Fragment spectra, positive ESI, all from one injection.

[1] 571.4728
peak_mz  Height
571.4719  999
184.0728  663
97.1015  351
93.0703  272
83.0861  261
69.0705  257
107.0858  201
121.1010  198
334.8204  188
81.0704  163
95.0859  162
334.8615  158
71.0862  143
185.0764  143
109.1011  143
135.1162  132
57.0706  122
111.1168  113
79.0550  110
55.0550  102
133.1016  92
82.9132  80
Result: Low-mass fragments fit 133.1016 C10H13+, 121.1010 C9H13+, 111.1168 C8H15+, 109.1011 C8H13+, 107.0858 C8H11+, 97.1015 C7H13+, 95.0859 C7H11+, 93.0703 C7H9+, 81.0704 C6H9+. Formula: undetermined. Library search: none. Retention 396 s.

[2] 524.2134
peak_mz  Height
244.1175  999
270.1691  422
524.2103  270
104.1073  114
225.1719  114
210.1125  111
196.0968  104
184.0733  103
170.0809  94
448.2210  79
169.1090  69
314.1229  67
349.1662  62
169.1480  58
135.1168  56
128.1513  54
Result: Low-mass fragments fit 170.0809 C8H12NO3+, 169.1090 C7H13N4O+, 135.1168 C10H15+, 104.1073 C5H14NO+. Formula: undetermined. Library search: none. Retention 397 s.

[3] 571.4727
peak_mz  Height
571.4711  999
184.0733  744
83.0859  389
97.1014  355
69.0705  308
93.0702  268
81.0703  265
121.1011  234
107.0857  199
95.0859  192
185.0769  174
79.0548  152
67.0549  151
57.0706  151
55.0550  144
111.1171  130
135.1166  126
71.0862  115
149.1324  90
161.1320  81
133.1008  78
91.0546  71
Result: Low-mass fragments fit 149.1324 C11H17+, 135.1166 C10H15+, 121.1011 C9H13+, 111.1171 C8H15+, 107.0857 C8H11+, 97.1014 C7H13+, 95.0859 C7H11+, 93.0702 C7H9+, 91.0546 C7H7+, 83.0859 C6H11+, 81.0703 C6H9+, 79.0548 C6H7+. Formula: undetermined. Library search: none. Retention 397 s.

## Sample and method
Organism or sample type: Cypripedium reginae
Instrument: Orbitrap Fusion
Setting: botanical garden, adult live plants
Material: flower
Dataset: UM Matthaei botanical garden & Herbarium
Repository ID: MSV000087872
